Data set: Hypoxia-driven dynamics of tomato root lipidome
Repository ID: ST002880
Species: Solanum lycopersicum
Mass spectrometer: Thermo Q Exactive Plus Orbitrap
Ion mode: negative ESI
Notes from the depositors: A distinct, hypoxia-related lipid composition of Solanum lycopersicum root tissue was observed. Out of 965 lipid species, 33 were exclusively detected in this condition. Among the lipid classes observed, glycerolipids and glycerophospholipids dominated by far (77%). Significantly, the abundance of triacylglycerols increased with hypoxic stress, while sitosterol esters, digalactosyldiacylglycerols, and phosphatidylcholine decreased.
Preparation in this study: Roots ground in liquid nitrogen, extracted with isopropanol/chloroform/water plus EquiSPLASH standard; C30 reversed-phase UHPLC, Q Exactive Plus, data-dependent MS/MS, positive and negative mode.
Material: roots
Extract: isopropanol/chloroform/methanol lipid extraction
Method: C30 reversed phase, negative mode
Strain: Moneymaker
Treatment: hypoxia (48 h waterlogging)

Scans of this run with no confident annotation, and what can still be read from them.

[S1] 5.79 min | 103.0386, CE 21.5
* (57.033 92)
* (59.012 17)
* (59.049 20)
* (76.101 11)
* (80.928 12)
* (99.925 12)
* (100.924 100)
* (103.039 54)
Losses from the precursor: CH2O2 to 57.033. The spectrum may be mixed.

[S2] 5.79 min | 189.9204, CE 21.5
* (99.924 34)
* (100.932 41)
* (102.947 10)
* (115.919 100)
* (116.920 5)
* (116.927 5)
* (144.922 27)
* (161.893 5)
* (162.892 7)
Reads as inorganic or metal-containing ion. Confidence 0.80.

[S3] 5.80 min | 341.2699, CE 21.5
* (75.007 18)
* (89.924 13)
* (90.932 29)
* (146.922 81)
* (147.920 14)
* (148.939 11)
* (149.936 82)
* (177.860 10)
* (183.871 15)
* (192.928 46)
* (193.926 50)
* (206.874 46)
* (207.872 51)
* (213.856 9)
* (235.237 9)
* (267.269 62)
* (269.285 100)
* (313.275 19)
Likely formula C20H38O4 ([M-H]-, ion C20H37O4-). Much of the strong signal is not assigned to this ion. The spectrum may be mixed.

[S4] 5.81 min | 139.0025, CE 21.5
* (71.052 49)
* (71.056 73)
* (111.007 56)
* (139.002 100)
Reads as inorganic or metal-containing ion. A better scan would help confirm this. Confidence 0.78.

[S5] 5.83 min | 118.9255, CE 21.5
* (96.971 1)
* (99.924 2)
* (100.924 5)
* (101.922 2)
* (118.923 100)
Reads as inorganic or metal-containing ion. Confidence 0.80.

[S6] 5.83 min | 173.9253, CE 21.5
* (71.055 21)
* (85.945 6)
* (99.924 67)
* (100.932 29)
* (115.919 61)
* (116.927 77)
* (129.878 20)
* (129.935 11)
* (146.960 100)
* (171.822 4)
Reads as inorganic or metal-containing ion. Confidence 0.80.

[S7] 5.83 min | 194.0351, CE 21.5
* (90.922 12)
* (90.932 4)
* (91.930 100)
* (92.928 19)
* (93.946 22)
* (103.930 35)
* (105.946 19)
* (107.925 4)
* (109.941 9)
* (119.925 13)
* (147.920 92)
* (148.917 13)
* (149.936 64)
Reads as inorganic or metal-containing ion. Confidence 0.80. The spectrum may be mixed.

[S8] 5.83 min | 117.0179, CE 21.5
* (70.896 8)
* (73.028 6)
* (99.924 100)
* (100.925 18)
Reads as inorganic or metal-containing ion. Confidence 0.80. The spectrum may be mixed.

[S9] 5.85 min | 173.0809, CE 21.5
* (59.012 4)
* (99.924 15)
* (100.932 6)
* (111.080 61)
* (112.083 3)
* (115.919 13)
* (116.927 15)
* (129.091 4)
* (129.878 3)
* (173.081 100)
Reads as inorganic or metal-containing ion. A better scan would help confirm this. Confidence 0.78.

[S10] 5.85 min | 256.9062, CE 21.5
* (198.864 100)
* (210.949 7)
Reads as inorganic or metal-containing ion. A better scan would help confirm this. Confidence 0.78.

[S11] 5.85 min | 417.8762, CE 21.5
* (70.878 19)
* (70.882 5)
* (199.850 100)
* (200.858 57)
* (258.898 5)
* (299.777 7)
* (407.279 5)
Reads as inorganic or metal-containing ion. Confidence 0.80.

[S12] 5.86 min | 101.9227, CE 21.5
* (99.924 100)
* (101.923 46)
Reads as inorganic or metal-containing ion. A better scan would help confirm this. Confidence 0.78. The spectrum may be mixed.

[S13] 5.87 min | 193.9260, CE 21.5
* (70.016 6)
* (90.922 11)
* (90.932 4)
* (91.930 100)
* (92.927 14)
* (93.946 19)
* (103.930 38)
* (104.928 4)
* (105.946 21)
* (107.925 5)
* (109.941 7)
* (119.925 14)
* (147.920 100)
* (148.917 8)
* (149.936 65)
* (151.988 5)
Reads as inorganic or metal-containing ion. Confidence 0.80.

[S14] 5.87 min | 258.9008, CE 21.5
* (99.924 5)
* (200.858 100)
Reads as inorganic or metal-containing ion. A better scan would help confirm this. Confidence 0.78.

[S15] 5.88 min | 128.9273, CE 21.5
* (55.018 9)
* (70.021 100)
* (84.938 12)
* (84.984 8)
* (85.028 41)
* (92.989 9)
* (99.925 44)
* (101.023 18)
Reads as inorganic or metal-containing ion. A better scan would help confirm this. Confidence 0.78. The spectrum may be mixed.

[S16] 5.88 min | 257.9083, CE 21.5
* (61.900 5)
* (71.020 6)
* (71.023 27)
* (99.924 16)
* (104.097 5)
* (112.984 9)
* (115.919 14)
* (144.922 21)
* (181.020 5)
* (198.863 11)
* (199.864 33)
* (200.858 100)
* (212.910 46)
Reads as inorganic or metal-containing ion. Confidence 0.80.

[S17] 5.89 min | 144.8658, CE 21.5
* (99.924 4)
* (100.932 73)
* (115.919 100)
Reads as inorganic or metal-containing ion. Confidence 0.80. The spectrum may be mixed.

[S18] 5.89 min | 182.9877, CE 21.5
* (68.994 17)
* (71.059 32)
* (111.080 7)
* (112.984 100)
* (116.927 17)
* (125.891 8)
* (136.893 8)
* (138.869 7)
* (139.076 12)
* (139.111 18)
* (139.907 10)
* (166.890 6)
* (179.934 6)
Reads as inorganic or metal-containing ion. A better scan would help confirm this. Confidence 0.78. The spectrum may be mixed.

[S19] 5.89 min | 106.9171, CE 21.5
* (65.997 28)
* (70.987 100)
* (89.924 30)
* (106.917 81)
Reads as inorganic or metal-containing ion. A better scan would help confirm this. Confidence 0.78.

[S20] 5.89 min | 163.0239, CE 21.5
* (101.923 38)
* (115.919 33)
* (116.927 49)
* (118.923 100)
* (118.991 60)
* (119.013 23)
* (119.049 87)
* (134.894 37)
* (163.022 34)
Reads as inorganic or metal-containing ion. Confidence 0.80. The spectrum may be mixed.

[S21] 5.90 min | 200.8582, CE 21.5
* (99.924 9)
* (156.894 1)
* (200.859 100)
Reads as inorganic or metal-containing ion. A better scan would help confirm this. Confidence 0.78.

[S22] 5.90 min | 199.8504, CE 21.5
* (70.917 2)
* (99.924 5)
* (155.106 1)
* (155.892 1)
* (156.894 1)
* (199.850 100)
Reads as inorganic or metal-containing ion. Confidence 0.65.

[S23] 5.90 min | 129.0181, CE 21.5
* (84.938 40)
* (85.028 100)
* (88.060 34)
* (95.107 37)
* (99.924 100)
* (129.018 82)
Reads as inorganic or metal-containing ion. A better scan would help confirm this. Confidence 0.78. The spectrum may be mixed.

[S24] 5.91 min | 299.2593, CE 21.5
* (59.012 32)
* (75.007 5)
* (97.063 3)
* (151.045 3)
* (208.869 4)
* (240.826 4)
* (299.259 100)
Tentative composition C18H35O3-.

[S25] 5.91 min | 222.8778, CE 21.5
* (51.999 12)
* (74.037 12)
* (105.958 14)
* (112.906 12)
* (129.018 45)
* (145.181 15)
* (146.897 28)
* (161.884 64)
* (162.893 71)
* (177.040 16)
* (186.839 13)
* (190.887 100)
Reads as inorganic or metal-containing ion. Confidence 0.80.
